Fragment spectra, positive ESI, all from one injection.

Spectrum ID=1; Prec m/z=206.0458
1. 84.958 = 6
2. 103.055 = 6 "C8H7+ (loss of C2HNO4)"
3. 104.049 = 10
4. 130.066 = 6
5. 132.045 = 88 "C8H6NO+ (loss of C2H2O3)"
6. 133.047 = 5
7. 138.962 = 5
8. 156.977 = 8
9. 158.062 = 6
10. 160.040 = 15 "C9H6NO2+ (loss of CH2O2)"
11. 174.987 = 11
12. 176.073 = 7
13. 178.050 = 100 "C9H8NO3+ (loss of CO)"
14. 184.970 = 8
Call: Tentative composition C10H8NO4+. A better scan would help confirm this. It comes off at 2.6 min.
Structure candidates for C10H7NO4 [M+H]+, most likely first: xanthurenic acid, O=C(O)c1cc(O)c2cccc(O)c2n1 0.13 | 6-hydroxykynurenic acid, O=C(O)c1cc(=O)c2cc(O)ccc2[nH]1 0.03 | 8-hydroperoxyquinoline-2-carboxylic acid, O=C(O)c1ccc2cccc(OO)c2n1 0.03 | other 0.81

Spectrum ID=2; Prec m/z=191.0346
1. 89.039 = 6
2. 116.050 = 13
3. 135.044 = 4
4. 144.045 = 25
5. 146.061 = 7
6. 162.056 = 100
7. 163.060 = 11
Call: Tentative composition C10H7O4+. Another ion of the same compound would help confirm this. Much of the strong signal is not assigned to this ion. It comes off at 2.7 min.

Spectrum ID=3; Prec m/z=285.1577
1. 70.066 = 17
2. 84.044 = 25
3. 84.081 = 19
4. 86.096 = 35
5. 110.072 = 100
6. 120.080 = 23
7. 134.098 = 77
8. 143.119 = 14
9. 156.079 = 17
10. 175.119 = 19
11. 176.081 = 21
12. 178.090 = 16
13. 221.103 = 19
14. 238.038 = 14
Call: By mass alone: 143.119 C7H15N2O+, 134.098 C9H12N+, 86.096 C5H12N+, 84.081 C5H10N+, 70.066 C4H8N+. Formula candidates: C12H21N4O4+ (score 0.08, explains 71%). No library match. It comes off at 2.9 min.

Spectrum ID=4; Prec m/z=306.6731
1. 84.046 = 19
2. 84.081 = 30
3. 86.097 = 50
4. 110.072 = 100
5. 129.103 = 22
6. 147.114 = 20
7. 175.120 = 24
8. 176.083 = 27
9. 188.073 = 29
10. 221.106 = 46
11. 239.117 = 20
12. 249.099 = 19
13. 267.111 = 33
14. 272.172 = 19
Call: By mass alone: 86.097 C5H12N+, 84.081 C5H10N+, 84.046 C4H6NO+. No formula scored well. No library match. It comes off at 2.9 min.

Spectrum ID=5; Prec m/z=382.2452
1. 84.081 = 6 "C5H10N+"
2. 86.097 = 10 "C5H12N+"
3. 93.044 = 4 "C5H5N2+"
4. 110.072 = 100 "C5H8N3+"
5. 111.074 = 5
6. 120.082 = 5 "C8H10N+"
7. 129.102 = 5 "C6H13N2O+"
8. 136.076 = 13 "C8H10NO+"
9. 138.066 = 5 "C6H8N3O+"
10. 173.129 = 5 "C8H17N2O2+"
11. 178.135 = 29 "C10H16N3+"
12. 223.156 = 48 "C11H19N4O+ (loss of C7H13NO3)"
13. 224.159 = 7
14. 251.151 = 17 "C12H19N4O2+ (loss of C6H13NO2)"
Call: [M+H]+ of C18H31N5O4; a weak lead is CCC(C)C(NC(=O)C(Cc1cnc[nH]1)NC(=O)C(N)CC(C)C)C(=O)O or something close to it. Class: Polypeptides. It comes off at 3.0 min.

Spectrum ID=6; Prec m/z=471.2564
1. 86.097 = 43 "C5H12N+"
2. 136.077 = 63 "C8H10NO+"
3. 184.109 = 47 "C8H14N3O2+"
4. 187.108 = 48 "C8H15N2O3+"
5. 195.076 = 61
6. 226.120 = 79 "C10H16N3O3+"
7. 229.157 = 69 "C11H21N2O3+"
8. 242.152 = 61 "C11H20N3O3+"
9. 243.135 = 100 "C11H19N2O4+"
10. 264.098 = 59 "C12H14N3O4+"
11. 306.108 = 63
12. 340.163 = 44 "C14H22N5O5+ (loss of C6H13NO2)"
13. 357.214 = 83 "C16H29N4O5+ (loss of C4H6N2O2)"
14. 437.204 = 65
Call: Likely formula C20H34N6O7 ([M+H]+, ion C20H35N6O7+). It comes off at 3.0 min.
Structure candidates for C20H34N6O7 [M+H]+, most likely first: CC(C)CC(NC(=O)C(CCC(N)=O)NC(=O)C1CCCN1C(=O)C(N)CC(N)=O)C(=O)O (in silico) 0.12 | CCC(C)C(NC(=O)C(CCC(N)=O)NC(=O)C1CCCN1C(=O)C(N)CC(N)=O)C(=O)O (in silico) 0.07 | other 0.81

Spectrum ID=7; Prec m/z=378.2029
1. 70.066 = 35 "C4H8N+"
2. 86.097 = 50 "C5H12N+"
3. 110.071 = 25 "C5H8N3+"
4. 120.082 = 28 "C8H10N+"
5. 129.103 = 47 "C6H13N2O+"
6. 136.077 = 84 "C8H10NO+"
7. 147.114 = 25 "C6H15N2O2+"
8. 173.127 = 19
9. 195.079 = 17 "C9H11N2O3+ (loss of C10H17NO2)"
10. 201.126 = 18 "C12H15N3+•"
11. 215.140 = 100 "C10H19N2O3+ (loss of C9H9NO2)"
12. 263.140 = 24 "C14H19N2O3+ (loss of C5H9NO2)"
13. 301.121 = 36 "C16H17N2O4+ (loss of C3H11NO)"
14. 343.128 = 30
Call: [M+H]+ of C19H27N3O5; a weak lead is Tyr-Pro-Val, CC(C)C(NC(=O)C1CCCN1C(=O)C(N)Cc1ccc(O)cc1)C(=O)O or something close to it. It comes off at 3.1 min.
Structure candidates for C19H27N3O5 [M+H]+, most likely first: Tyr-Pro-Val, CC(C)C(NC(=O)C1CCCN1C(=O)C(N)Cc1ccc(O)cc1)C(=O)O 0.69 | other 0.31

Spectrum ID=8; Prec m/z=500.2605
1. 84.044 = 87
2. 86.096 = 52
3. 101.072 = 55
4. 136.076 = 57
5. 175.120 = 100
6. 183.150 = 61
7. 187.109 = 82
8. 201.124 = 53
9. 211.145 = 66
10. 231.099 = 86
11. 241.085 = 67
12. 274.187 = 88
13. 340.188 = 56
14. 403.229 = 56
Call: By mass alone: 101.072 C4H9N2O+, 86.096 C5H12N+, 84.044 C4H6NO+. No formula scored well. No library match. It comes off at 3.1 min.

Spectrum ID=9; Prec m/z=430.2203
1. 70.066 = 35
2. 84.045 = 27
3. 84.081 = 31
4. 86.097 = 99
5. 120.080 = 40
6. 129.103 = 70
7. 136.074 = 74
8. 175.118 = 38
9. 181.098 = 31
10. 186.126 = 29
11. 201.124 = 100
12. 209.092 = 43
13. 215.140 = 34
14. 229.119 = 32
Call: By mass alone: 86.097 C5H12N+, 84.081 C5H10N+, 84.045 C4H6NO+, 70.066 C4H8N+. No formula scored well. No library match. It comes off at 3.1 min.

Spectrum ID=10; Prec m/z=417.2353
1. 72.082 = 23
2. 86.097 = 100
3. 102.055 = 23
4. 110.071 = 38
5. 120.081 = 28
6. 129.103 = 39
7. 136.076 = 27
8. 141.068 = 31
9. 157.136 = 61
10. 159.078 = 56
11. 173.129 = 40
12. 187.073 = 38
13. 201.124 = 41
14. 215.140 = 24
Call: By mass alone: 120.081 C8H10N+, 110.071 C5H8N3+, 102.055 C4H8NO2+, 86.097 C5H12N+, 72.082 C4H10N+. No formula scored well. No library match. It comes off at 3.1 min.

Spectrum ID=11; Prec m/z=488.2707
1. 70.066 = 15 "C4H8N+"
2. 86.097 = 53 "C5H12N+"
3. 102.055 = 15 "C4H8NO2+"
4. 129.103 = 15 "C6H13N2O+"
5. 136.077 = 24 "C8H10NO+"
6. 157.099 = 14 "C7H13N2O2+"
7. 157.134 = 17 "C8H17N2O+"
8. 185.129 = 17 "C9H17N2O2+"
9. 187.109 = 15 "C8H15N2O3+"
10. 215.140 = 100 "C10H19N2O3+"
11. 231.099 = 22 "C9H15N2O5+"
12. 243.133 = 26 "C9H17N5O3+•"
13. 263.138 = 15
14. 294.148 = 14 "C19H20NO2+ (loss of C2H18N4O6)"
Call: Tentative composition C21H38N5O8+. It comes off at 3.2 min.

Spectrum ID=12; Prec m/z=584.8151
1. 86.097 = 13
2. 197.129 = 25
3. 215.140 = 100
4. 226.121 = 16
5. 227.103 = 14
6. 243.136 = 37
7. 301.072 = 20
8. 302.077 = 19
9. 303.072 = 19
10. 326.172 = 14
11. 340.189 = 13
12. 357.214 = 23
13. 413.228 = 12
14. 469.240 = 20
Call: By mass alone: 86.097 C5H12N+. No formula scored well. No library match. It comes off at 3.2 min.

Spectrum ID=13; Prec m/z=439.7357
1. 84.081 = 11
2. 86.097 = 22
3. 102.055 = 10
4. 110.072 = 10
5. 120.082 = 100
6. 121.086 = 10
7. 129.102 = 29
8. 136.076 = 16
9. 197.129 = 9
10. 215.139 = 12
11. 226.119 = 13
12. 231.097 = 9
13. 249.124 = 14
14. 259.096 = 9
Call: By mass alone: 120.082 C8H10N+, 102.055 C4H8NO2+, 86.097 C5H12N+, 84.081 C5H10N+. No formula scored well. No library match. It comes off at 3.3 min.

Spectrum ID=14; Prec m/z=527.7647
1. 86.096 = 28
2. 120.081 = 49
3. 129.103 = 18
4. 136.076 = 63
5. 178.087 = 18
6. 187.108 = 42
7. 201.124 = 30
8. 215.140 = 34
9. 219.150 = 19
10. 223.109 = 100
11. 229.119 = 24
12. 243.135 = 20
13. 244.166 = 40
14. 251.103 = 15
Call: By mass alone: 120.081 C8H10N+, 86.096 C5H12N+. No formula scored well. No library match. It comes off at 3.3 min.

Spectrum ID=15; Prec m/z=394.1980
1. 70.066 = 33 "C4H8N+"
2. 72.082 = 28 "C4H10N+"
3. 86.097 = 60 "C5H12N+"
4. 102.055 = 23 "C4H8NO2+"
5. 120.081 = 94 "C8H10N+"
6. 129.103 = 27 "C6H13N2O+"
7. 136.077 = 100 "C8H10NO+"
8. 166.087 = 34 "C9H12NO2+"
9. 188.076 = 33
10. 197.130 = 21 "C10H17N2O2+ (loss of C9H11NO4)"
11. 201.125 = 60 "C9H17N2O3+ (loss of C10H11NO3)"
12. 229.156 = 58 "C11H21N2O3+ (loss of C8H7NO3)"
13. 233.096 = 27 "C17H13O+ (loss of C2H15N3O5)"
14. 277.117 = 32
Call: [M+H]+ of C19H27N3O6; probably Glu-Val-Phe, CC(C)C(NC(=O)C(N)CCC(=O)O)C(=O)NC(Cc1ccccc1)C(=O)O or a near isomer. It comes off at 3.3 min.
Structure candidates for C19H27N3O6 [M+H]+, most likely first: Glu-Val-Phe, CC(C)C(NC(=O)C(N)CCC(=O)O)C(=O)NC(Cc1ccccc1)C(=O)O 0.07 | Glu-Phe-Val, CC(C)C(NC(=O)C(Cc1ccccc1)NC(=O)C(N)CCC(=O)O)C(=O)O 0.04 | other 0.89

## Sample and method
Species: Mus musculus
Mass spectrometer: maXis
Preparation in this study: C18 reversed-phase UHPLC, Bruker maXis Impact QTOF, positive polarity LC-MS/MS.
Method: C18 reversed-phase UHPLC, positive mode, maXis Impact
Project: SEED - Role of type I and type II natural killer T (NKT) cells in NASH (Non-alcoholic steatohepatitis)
Tags: metabolomics, Non-alcoholic steatohepatitis
Accession: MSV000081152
